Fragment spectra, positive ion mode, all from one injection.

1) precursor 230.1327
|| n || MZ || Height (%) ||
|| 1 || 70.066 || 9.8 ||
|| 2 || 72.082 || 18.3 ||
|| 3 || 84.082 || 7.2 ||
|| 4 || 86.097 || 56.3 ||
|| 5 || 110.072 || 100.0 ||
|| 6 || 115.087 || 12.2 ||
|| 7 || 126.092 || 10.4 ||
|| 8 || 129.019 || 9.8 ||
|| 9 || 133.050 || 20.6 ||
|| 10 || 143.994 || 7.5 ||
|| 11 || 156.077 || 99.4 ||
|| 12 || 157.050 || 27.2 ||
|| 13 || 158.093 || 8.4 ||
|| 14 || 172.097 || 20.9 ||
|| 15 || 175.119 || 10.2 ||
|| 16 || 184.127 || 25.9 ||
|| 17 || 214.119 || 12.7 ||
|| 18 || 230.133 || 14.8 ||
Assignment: Neutral losses: CH2O2 to 184.127. Small ions: 126.092 C7H12NO+, 115.087 C5H11N2O+, 110.072 C5H8N3+. Commonly read as 110.072 (histidine immonium), though other structures fit. No formula scored well. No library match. Retention time: 1.5 min.

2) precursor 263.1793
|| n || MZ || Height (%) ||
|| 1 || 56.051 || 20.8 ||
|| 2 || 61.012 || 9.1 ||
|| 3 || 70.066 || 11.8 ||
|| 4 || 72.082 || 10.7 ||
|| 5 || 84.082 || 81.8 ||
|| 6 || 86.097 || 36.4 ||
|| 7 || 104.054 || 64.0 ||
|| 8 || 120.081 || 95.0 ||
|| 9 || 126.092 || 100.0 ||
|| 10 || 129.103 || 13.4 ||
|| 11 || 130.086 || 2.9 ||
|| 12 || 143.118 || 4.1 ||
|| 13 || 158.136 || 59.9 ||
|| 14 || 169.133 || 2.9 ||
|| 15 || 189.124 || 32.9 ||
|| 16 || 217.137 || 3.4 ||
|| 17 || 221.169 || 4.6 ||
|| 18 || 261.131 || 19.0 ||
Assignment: Small ions: 129.103 C6H13N2O+, 86.097 C5H12N+. Commonly read as 86.097 (leucine or isoleucine immonium), though other structures fit. No formula scored well. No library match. Retention time: 1.5 min.

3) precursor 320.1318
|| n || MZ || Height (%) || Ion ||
|| 1 || 62.983 || 1.4 ||  ||
|| 2 || 278.110 || 35.4 || C17H13FN3+ (CH2N2 lost) ||
|| 3 || 279.113 || 6.2 ||  ||
|| 4 || 303.105 || 20.5 || C18H12FN4+ (NH3 lost) ||
|| 5 || 304.109 || 3.8 ||  ||
|| 6 || 320.132 || 100.0 || C18H15FN5+ precursor ||
Assignment: Ion C18H15FN5+, likely [M+H]+ of C18H14FN5; structure open. Retention time: 8.4 min.
Ranked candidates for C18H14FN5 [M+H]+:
  N=c1c2cc(-c3ccc(F)cc3)n(-c3ccccc3)c2ncn1N: 0.29
  not listed: 0.71

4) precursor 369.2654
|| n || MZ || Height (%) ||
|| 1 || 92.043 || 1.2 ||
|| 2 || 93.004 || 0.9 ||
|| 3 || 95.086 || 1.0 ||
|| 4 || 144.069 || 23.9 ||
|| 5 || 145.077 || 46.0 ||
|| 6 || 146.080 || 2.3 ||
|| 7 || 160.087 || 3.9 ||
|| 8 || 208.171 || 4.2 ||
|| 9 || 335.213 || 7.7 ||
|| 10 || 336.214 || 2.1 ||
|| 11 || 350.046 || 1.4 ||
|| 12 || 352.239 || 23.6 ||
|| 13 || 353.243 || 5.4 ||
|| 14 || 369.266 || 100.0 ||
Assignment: Neutral losses: NH3 to 352.239. Candidate ion formulas, none certain: C22H33N4O+ (score 0.84, explains 62%). Top candidate: [M+H]+ of C22H32N4O. Under C22H33N4O+: fragments: 352.239 C22H30N3O+, 208.171 C13H22NO+, 160.087 C9H10N3+, 145.077 C9H9N2+. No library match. Retention time: 9.3 min.

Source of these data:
Sample origin: Homo sapiens
MS platform: Q Exactive
Time: 1 h
Treatment: Butyrate
Material: cultured cells
Study: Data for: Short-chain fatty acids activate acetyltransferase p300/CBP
